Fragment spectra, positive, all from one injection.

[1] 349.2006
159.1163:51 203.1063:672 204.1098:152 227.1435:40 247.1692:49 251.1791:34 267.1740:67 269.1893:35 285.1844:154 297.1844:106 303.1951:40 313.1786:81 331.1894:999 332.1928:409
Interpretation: Tentative composition C20H29O5+. Confidence 0.56. Retention 608 s.
Assigned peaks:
- m/z 331.1894 C20H27O4+ loss of H2O
- m/z 313.1786 C20H25O3+ loss of 2 H2O
- m/z 303.1951 C19H27O3+ loss of CH2O2
- m/z 285.1844 C19H25O2+ loss of CH2O2 + H2O
- m/z 267.1740 C19H23O+ loss of CH6O4
- m/z 247.1692 C16H23O2+ loss of C4H6O3
- m/z 227.1435 C16H19O+ loss of C4H10O4
- m/z 203.1063 C13H15O2+ loss of C7H14O3
- m/z 159.1163 C12H15+ loss of C8H14O5

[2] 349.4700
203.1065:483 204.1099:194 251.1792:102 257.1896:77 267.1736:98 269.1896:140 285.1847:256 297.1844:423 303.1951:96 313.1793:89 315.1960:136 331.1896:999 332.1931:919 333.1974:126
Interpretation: Unassigned. Retention 608 s.

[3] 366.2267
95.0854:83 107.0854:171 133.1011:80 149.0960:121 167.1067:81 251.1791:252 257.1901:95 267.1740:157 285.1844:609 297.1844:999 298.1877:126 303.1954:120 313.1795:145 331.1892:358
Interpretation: C20H32NO5+; most likely C20H28O5 as [M+NH4]+. No structure assigned. Confidence 0.94. Retention 610 s.
Assigned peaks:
- m/z 331.1892 C20H27O4+ loss of H2O + NH3
- m/z 313.1795 C20H25O3+ loss of 2 H2O + NH3
- m/z 303.1954 C19H27O3+ loss of CH5NO2
- m/z 285.1844 C19H25O2+ loss of CH7NO3
- m/z 267.1740 C19H23O+ loss of CH9NO4
- m/z 257.1901 C18H25O+ loss of C2H7NO4
- m/z 251.1791 C19H23+ loss of CH9NO5
- m/z 167.1067 C10H15O2+ loss of C10H17NO3
- m/z 149.0960 C10H13O+
- m/z 133.1011 C10H13+
- m/z 107.0854 C8H11+
- m/z 95.0854 C7H11+

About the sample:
The study covers: Bacteria, Fungi
MS platform: Q Exactive Plus
Extract: 50% methanol soak
Material: wood shavings extract
Method: reverse phase LC-MS/MS, Q Exactive Plus
Study: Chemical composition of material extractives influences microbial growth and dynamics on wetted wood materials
